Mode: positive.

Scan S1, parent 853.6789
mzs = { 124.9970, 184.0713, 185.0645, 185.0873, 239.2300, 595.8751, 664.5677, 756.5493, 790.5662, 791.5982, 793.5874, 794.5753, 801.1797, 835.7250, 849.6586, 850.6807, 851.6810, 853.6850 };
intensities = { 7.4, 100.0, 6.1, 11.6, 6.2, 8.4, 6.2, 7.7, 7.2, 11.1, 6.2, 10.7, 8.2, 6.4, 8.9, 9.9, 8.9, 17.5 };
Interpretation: Main product ions: 791.5982 C46H84N2O6P+, 124.9970 C4HN2O3+. Best ion formula, uncertain: C49H94N2O7P+. Confidence 0.75. Elutes at 726 s.

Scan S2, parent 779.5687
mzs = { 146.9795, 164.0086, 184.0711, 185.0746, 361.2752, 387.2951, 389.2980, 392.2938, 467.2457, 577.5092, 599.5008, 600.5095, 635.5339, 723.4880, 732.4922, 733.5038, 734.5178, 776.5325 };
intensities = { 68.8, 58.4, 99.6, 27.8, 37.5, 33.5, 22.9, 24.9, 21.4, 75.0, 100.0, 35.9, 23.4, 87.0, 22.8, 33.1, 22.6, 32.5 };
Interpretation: Best ion formula, uncertain: C44H80N2O7P+. Another ion of the same compound would help confirm this. Confidence 0.61. Elutes at 732 s.

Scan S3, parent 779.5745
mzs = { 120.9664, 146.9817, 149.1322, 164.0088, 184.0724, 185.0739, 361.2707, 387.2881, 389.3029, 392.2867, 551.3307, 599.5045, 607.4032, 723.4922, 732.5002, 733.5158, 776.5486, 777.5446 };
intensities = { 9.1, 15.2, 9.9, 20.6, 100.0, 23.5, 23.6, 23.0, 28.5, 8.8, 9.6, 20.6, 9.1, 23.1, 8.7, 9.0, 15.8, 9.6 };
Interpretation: Best ion formula, uncertain: C45H81NO7P+. Elutes at 786 s.

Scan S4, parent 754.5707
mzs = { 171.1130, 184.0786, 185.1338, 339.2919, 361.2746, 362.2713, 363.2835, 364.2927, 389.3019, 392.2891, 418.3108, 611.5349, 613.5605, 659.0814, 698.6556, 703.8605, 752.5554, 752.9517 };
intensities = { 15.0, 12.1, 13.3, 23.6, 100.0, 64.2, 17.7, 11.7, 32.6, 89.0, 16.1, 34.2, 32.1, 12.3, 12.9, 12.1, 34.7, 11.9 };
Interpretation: Assigned ions: 611.5349 C41H71O3+, 392.2891 C20H43NO4P+. Best ion formula, uncertain: C43H81NO7P+. Confidence 0.58. Elutes at 810 s.

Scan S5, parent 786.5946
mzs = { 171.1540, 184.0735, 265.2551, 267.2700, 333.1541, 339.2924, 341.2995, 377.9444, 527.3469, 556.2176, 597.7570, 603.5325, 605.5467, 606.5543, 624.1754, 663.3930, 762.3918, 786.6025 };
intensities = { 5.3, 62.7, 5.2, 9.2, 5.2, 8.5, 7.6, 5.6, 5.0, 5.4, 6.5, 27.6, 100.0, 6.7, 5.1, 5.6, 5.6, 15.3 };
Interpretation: Ion formula C44H85NO8P+; adduct and structure open. Class: Glycerophospholipids. This scan alone may not settle the call. Confidence 0.90. Elutes at 813 s.

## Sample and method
Source: Homo sapiens
MS platform: maXis
Preparation in this study: Sputum extracted with ethyl acetate then methanol, diluted in methanol with ampicillin internal standard; Bruker maXis Impact II LC-MS/MS, Kinetex C18 UPLC column, 14 min water-acetonitrile gradient.
Study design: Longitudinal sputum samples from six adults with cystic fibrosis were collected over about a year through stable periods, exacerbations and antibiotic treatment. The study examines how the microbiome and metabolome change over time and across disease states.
Clinical group: cystic fibrosis
Material: sputum
Extract: ethyl acetate and methanol
Method: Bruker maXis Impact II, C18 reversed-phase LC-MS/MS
Dataset: Longitudinal CF Sputum Samples
MassIVE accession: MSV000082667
